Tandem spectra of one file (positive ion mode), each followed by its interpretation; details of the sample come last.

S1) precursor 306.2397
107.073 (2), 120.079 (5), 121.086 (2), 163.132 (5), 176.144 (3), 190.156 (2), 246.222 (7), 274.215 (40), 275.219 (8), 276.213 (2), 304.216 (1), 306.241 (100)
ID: Neutral losses: CH4O to 274.215. Ion formula C19H32NO2+; adduct and structure open. A better scan would help confirm this. Observed at 269 s.

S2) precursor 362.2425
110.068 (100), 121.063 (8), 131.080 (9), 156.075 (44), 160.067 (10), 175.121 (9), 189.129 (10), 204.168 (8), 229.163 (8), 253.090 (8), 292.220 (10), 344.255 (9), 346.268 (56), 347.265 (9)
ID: Fragments: 175.121 C11H15N2+, 156.075 C6H10N3O2+, 131.080 C5H11N2O2+. Ion formula probably C20H32N3O3+. Observed at 275 s.

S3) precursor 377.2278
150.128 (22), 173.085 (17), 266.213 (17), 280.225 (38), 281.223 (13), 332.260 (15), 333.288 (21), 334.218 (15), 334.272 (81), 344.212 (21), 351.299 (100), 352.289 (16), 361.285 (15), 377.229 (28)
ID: By mass alone: 150.128 C10H16N+. Observed at 280 s.

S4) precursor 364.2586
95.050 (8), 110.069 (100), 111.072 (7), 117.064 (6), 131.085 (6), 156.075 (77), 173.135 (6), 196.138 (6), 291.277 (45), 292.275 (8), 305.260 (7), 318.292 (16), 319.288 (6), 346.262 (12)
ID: Main product ions: 156.075 C6H10N3O2+, 131.085 C10H11+, 117.064 C4H9N2O2+, 110.069 C5H8N3+. [M+H]+ of C20H33N3O3; a weak lead is His-C14:1, CCCCC=CCCCCCCCC(=O)NC(Cc1ncc[nH]1)C(=O)O or something close to it. Likely class: Carboxylic acids and derivatives. Observed at 286 s.
Chance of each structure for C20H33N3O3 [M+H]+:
His-C14:1, CCCCC=CCCCCCCCC(=O)NC(Cc1ncc[nH]1)C(=O)O: 0.22
something else: 0.78

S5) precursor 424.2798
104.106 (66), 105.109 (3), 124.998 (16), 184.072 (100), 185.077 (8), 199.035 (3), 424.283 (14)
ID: Main product ions: 184.072 C5H15NO4P+, 124.998 C2H6O4P+, 104.106 C5H14NO+. A weak lead: LPC O-12:1, C20H42NO6P, [M+H]+. Observed at 289 s.

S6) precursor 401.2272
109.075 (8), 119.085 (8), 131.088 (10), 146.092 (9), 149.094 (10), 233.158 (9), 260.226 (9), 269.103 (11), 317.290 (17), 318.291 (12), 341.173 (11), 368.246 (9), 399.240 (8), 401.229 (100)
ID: Ion formula probably C22H34NaO5+. A better scan would help confirm this. Observed at 290 s.

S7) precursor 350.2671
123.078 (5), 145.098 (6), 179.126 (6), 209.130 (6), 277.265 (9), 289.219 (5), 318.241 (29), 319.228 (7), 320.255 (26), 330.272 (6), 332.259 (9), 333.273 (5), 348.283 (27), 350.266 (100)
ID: Neutral losses: CH2O to 320.255, CH4O to 318.241. Fragment formulas: 332.259 C21H34NO2+, 320.255 C20H34NO2+, 318.241 C20H32NO2+, 123.078 C8H11O+. Ion formula probably C21H36NO3+. Observed at 293 s.

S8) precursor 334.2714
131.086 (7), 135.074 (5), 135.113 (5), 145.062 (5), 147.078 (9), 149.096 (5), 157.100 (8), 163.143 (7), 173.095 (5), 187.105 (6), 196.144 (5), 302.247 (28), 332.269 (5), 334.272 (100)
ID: Main product ions: 302.247 C20H32NO+, 147.078 C10H11O+. Ion formula probably C21H36NO2+. Observed at 302 s.

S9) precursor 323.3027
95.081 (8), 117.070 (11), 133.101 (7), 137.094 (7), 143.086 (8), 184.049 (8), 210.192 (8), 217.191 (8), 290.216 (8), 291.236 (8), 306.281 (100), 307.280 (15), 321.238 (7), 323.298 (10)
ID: Assigned ions: 137.094 C9H13O+, 133.101 C10H13+, 117.070 C9H9+. Ion formula probably C20H39N2O+. Observed at 304 s.

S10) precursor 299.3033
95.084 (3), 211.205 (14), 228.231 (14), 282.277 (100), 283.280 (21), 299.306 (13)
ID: Neutral losses: NH3 to 282.277. Assigned ions: 282.277 C18H36NO+, 228.231 C14H30NO+, 211.205 C14H27O+. [M+H]+ of C18H38N2O; a weak lead is N-(2-aminoethyl)hexadecanamide, CCCCCCCCCCCCCCCC(=O)NCCN or something close to it. Observed at 307 s.
Chance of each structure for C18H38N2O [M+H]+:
N-(2-aminoethyl)hexadecanamide, CCCCCCCCCCCCCCCC(=O)NCCN: 0.57
something else: 0.43

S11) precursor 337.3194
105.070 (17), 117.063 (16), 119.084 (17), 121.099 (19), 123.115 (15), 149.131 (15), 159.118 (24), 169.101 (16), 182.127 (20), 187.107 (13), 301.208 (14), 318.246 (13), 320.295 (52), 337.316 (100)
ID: By mass alone: 149.131 C11H17+, 105.070 C8H9+. Observed at 309 s.

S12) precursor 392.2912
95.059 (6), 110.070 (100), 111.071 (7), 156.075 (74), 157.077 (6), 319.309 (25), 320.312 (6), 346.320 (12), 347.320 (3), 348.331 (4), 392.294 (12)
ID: Ranked ion formulas (unconfirmed): C22H38N3O3+, score 0.15. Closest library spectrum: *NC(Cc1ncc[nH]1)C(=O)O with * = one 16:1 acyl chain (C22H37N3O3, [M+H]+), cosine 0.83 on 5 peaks; too weak to name it. Observed at 310 s.

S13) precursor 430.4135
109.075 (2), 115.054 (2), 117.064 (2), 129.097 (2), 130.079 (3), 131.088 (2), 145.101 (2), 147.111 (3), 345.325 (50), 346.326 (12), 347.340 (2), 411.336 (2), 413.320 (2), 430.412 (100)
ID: Ranked ion formulas (unconfirmed): C28H52N3+, score 0.17. Observed at 313 s.

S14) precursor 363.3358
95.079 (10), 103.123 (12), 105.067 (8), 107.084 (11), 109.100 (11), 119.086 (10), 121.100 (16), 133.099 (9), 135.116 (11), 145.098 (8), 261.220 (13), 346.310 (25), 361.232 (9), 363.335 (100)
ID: Neutral losses: NH3 to 346.310. Main product ions: 346.310 C23H40NO+, 121.100 C9H13+. A weak lead: FA 20:3 amide of 1,3-diaminopropane, C23H42N2O, [M+H]+. Observed at 320 s.

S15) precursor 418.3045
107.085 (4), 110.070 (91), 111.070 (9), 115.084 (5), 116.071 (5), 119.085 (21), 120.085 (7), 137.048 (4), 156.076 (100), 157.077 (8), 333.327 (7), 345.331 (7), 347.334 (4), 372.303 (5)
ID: By mass alone: 119.085 C9H11+, 116.071 C5H10NO2+. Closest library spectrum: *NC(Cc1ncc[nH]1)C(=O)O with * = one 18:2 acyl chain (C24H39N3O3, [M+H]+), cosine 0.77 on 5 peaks; too weak to name it. Observed at 322 s.

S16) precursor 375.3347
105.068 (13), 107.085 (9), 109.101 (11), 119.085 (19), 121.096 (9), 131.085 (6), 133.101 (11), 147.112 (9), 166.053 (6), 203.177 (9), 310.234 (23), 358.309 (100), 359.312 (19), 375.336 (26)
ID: Neutral losses: NH3 to 358.309. Main product ions: 358.309 C24H40NO+, 119.085 C9H11+. A weak lead: FA 21:4 amide of 1,3-diaminopropane, C24H42N2O, [M+H]+. Observed at 330 s.

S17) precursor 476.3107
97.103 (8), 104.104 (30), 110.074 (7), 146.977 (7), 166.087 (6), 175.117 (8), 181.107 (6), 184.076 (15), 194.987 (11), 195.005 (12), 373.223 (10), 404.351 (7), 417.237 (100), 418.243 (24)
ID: Neutral losses: C3H9N to 417.237. A weak lead: LPC O-14:0, C22H48NO6P, [M+Na]+. Observed at 333 s.

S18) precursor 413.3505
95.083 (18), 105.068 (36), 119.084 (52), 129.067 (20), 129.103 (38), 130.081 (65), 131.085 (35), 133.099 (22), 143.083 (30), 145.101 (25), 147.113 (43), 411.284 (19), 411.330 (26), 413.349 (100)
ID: By mass alone: 145.101 C11H13+, 131.085 C10H11+, 129.103 C6H13N2O+. Observed at 337 s.

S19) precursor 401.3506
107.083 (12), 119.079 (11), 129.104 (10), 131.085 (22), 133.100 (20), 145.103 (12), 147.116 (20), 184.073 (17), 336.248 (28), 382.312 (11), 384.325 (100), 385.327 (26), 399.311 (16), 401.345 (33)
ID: Neutral losses: NH3 to 384.325. Fragments: 384.325 C26H42NO+, 147.116 C11H15+, 133.100 C10H13+, 131.085 C10H11+. A weak lead: FA 22:5 amide of putrescine, C26H44N2O, [M+H]+. Observed at 337 s.

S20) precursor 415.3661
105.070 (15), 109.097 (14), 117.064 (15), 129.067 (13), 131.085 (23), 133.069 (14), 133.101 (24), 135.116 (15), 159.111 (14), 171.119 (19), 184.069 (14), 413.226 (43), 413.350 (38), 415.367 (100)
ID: By mass alone: 135.116 C10H15+, 133.101 C10H13+, 131.085 C10H11+, 117.064 C4H9N2O2+. Observed at 343 s.

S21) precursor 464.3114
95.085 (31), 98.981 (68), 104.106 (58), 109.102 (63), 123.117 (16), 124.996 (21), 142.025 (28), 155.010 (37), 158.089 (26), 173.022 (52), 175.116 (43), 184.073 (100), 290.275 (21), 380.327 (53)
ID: Fragment formulas: 380.327 C20H47NO3P+, 104.106 C5H14NO+. Ion formula probably C23H47NO6P+. Observed at 348 s.

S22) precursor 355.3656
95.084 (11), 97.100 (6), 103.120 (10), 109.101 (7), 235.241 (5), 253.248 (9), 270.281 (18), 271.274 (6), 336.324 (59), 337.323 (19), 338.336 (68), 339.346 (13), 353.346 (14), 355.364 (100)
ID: Assigned ions: 271.274 C16H35N2O+, 109.101 C8H13+, 95.084 C7H11+. Ion C22H47N2O+, likely [M+H]+ of C22H46N2O; structure open. Observed at 352 s.

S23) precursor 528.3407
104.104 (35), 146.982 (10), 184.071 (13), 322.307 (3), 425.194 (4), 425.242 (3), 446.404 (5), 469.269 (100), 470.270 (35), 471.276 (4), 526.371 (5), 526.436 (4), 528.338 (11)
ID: Neutral losses: C3H9N to 469.269. Fragment formulas: 469.269 C23H43NaO6P+, 146.982 C2H5NaO4P+. A weak lead: LPC O-18:2, C26H52NO6P, [M+Na]+. Observed at 352 s.

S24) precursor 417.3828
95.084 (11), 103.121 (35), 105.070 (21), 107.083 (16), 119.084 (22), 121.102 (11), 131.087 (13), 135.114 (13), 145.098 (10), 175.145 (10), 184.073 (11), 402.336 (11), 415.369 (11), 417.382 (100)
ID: Ranked ion formulas (unconfirmed): C27H49N2O+, score 0.87. The first would be C27H48N2O as [M+H]+. Assuming C27H49N2O+: main product ions: 119.084 C9H11+, 105.070 C8H9+, 103.121 C5H15N2+, 95.084 C7H11+. Observed at 354 s.

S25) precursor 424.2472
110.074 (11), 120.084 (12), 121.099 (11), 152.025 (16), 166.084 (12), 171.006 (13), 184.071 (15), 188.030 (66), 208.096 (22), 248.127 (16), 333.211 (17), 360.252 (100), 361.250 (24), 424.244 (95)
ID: Ion C21H39NNaO4S+, likely [M+Na]+ of C21H39NO4S; structure open. Likely class: Carboxylic acids and derivatives. This ion alone may not settle the call. Observed at 357 s.

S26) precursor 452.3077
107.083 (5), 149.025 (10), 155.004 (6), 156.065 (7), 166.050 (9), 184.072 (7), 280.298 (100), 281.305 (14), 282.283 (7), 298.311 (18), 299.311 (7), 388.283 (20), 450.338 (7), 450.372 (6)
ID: Ion formula probably C22H47NO6P+. A better scan would help confirm this. Observed at 376 s.

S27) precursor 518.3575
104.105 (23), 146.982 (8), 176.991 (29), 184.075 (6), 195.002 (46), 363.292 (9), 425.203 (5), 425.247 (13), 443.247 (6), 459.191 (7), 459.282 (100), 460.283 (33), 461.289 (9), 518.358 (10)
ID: Neutral losses: C3H9N to 459.282. Main product ions: 459.282 C22H45NaO6P+, 195.002 C3H9NaO6P+. Ion formula probably C25H54NNaO6P+. Likely class: Glycerophospholipids. Observed at 378 s.

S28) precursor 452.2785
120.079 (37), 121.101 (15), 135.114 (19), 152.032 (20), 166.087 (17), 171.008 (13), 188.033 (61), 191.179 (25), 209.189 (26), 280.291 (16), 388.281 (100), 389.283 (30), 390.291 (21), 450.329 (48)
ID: By mass alone: 121.101 C9H13+. Observed at 389 s.

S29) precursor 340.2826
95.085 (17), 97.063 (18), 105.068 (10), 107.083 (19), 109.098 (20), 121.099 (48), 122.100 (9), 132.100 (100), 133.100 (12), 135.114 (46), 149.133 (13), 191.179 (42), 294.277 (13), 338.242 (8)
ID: Neutral losses: CH2O2 to 294.277. Fragment formulas: 132.100 C6H14NO2+, 121.099 C9H13+. A weak lead: FA 14:1 amide of leucine, C20H37NO3, [M+H]+. Observed at 398 s.

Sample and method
Source given for the study: animalia
Instrument: maXis
Preparation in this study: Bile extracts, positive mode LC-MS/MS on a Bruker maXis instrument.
Sample metadata: method: positive mode LC-MS/MS, maXis; material: intestine
Dataset: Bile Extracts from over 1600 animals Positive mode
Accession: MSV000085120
